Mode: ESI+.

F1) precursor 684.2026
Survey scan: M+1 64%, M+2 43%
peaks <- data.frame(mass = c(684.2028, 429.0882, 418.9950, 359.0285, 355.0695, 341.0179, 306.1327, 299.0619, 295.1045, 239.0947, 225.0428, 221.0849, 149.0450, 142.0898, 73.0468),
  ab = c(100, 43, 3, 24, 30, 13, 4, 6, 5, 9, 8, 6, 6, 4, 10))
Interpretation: Reads as siloxane background ion. Elutes at 4.8 min. Collision energy 21.

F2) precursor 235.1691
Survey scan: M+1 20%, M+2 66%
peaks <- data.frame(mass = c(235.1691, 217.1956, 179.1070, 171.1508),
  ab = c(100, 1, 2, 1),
  label = c("C15H23O2+ precursor", NA, "C11H15O2+ (loss of C4H8)", NA))
Interpretation: Best ion formula, uncertain: C15H23O2+. Elutes at 4.8 min. Collision energy 21.

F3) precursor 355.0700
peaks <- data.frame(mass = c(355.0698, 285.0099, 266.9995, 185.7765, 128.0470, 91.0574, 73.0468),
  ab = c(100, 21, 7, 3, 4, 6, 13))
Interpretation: Reads as siloxane background ion. Elutes at 4.8 min. Collision energy 21.

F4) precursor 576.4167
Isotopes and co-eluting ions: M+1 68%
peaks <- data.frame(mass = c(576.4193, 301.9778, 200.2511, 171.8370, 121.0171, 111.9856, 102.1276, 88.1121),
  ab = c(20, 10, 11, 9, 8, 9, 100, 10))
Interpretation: Unassigned. Elutes at 4.8 min. Collision energy 21.

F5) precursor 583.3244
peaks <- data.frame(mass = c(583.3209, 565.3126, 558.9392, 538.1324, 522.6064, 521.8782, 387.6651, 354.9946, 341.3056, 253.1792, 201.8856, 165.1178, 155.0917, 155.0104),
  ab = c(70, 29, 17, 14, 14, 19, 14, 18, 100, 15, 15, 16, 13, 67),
  label = c("C27H52O11P+ precursor", "C27H50O10P+ (loss of H2O)", NA, NA, NA, NA, NA, NA, "C21H41O3+", "C15H25O3+", NA, NA, NA, "C3H8O5P+"))
Interpretation: Likely the lipid LPI 18:0 (C27H53O12P, [M+H-H2O]+). This scan alone may not settle the call. Elutes at 4.8 min. Collision energy 21.

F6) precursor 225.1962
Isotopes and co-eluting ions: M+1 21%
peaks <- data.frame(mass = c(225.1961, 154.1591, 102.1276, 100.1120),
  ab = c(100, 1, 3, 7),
  label = c("C13H25N2O+ precursor", "C10H20N+ (loss of C3H5NO)", "C6H16N+", "C6H14N+"))
Interpretation: C13H25N2O+; most likely C13H24N2O as [M+H]+. No structure assigned. Elutes at 4.8 min. Collision energy 21.
Ranked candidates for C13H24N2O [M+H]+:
Dicyclohexylurea, O=C(NC1CCCCC1)NC1CCCCC1 36%
other 64%

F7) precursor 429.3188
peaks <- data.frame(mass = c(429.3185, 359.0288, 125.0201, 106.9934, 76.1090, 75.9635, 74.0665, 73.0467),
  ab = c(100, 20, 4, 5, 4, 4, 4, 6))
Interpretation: Reads as siloxane background ion. This scan alone may not settle the call. The spectrum may be mixed. Elutes at 4.8 min. Collision energy 21.

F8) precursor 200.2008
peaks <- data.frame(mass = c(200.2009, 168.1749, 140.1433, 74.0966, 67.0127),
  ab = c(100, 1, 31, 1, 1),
  label = c("C12H26NO+ precursor", NA, "C9H18N+ (loss of C3H8O)", NA, NA))
Interpretation: C12H26NO+; most likely C12H25NO as [M+H]+. No structure assigned. Elutes at 4.8 min. Collision energy 21.

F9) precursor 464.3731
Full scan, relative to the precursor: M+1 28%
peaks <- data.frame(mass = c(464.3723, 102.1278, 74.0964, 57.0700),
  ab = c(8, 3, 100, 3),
  label = c("C28H50NO4+ precursor", NA, "C4H12N+", NA))
Interpretation: Best ion formula, uncertain: C28H50NO4+. Elutes at 4.8 min. Collision energy 21.

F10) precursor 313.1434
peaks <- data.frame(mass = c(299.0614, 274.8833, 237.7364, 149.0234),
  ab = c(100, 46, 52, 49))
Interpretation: Best ion formula, uncertain: C19H21O4+. Elutes at 4.8 min. Collision energy 21.

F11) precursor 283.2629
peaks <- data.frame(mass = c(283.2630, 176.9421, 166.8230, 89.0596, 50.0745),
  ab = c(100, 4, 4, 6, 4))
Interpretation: Best ion formula, uncertain: C18H35O2+. This scan alone may not settle the call. Elutes at 4.8 min. Collision energy 21.

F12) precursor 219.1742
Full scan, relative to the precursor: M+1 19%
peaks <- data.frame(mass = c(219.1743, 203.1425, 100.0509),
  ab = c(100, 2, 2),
  label = c("C15H23O+ precursor", "C14H19O+ (loss of CH4)", NA))
Interpretation: Best ion formula, uncertain: C15H23O+. This scan alone may not settle the call. Elutes at 4.8 min. Collision energy 21.

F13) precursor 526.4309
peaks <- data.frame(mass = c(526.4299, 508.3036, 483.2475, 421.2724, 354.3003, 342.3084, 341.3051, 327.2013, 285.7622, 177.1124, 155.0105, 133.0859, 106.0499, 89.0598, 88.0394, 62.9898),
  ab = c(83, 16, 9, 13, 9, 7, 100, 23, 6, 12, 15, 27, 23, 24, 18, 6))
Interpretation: Best ion formula, uncertain: C27H60NO8+. The spectrum may be mixed. Elutes at 4.8 min. Collision energy 21.

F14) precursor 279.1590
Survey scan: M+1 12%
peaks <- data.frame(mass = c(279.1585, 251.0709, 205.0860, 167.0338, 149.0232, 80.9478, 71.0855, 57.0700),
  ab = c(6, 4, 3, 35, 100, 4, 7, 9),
  label = c("C16H23O4+ precursor", NA, NA, "C8H7O4+", "C8H5O3+", NA, "C5H11+", "C4H9+"))
Interpretation: [M+H]+ of C16H22O4; best candidate, uncertain: MEHP, CCCCC(CC)COC(=O)c1ccccc1C(=O)O. Elutes at 4.8 min. Collision energy 21.
Ranked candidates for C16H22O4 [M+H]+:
MEHP, CCCCC(CC)COC(=O)c1ccccc1C(=O)O 67%
Octyl hydrogen phthalate, CCCCCCCCOC(=O)c1ccccc1C(=O)O 4%
other 29%

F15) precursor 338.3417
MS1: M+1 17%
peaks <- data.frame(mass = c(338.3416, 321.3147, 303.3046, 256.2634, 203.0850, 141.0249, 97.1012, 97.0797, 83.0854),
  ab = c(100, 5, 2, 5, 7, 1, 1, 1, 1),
  label = c("C22H44NO+ precursor", "C22H41O+ (loss of NH3)", "C22H39+ (loss of H2O + NH3)", "C16H34NO+ (loss of C6H10)", NA, NA, "C7H13+", NA, "C6H11+"))
Interpretation: Ion formula C22H44NO+; adduct and structure open. Elutes at 4.8 min. Collision energy 21.

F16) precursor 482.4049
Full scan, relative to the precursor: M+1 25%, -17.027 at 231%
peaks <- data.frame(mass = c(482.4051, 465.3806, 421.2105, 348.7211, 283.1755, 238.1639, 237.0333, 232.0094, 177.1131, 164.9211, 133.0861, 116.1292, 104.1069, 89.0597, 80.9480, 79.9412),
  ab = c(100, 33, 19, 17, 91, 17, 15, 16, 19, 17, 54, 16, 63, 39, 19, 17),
  label = c("C25H56NO7+ precursor", NA, NA, NA, "C12H27O7+", "C10H24NO5+", NA, NA, NA, NA, NA, NA, NA, NA, NA, NA))
Interpretation: Best ion formula, uncertain: C25H56NO7+. Elutes at 4.8 min. Collision energy 21.

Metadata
Sample origin: Homo sapiens; human cytomegalovirus
Mass spectrometer: Thermo Orbitrap Exploris 240
Study design: Human foreskin fibroblasts infected with HCMV were treated with the viral DNA synthesis inhibitor phosphonoacetic acid or water vehicle. The study tests whether late viral gene expression is required for the increase in phosphatidylcholine lipids seen in infection.
Preparation in this study: Cells scraped in cold 50% methanol, two chloroform extractions, dried under nitrogen, resuspended in chloroform:methanol:isopropanol 1:1:1. Reversed-phase Kinetex C18 LC, Orbitrap Exploris 240, positive mode.
Sample metadata: method: positive mode, reversed phase C18; strain: primary human foreskin fibroblasts (HFF); treatment: HCMV infection with vehicle (water); material: cultured primary fibroblast cells; time: 72 hours post infection
Study: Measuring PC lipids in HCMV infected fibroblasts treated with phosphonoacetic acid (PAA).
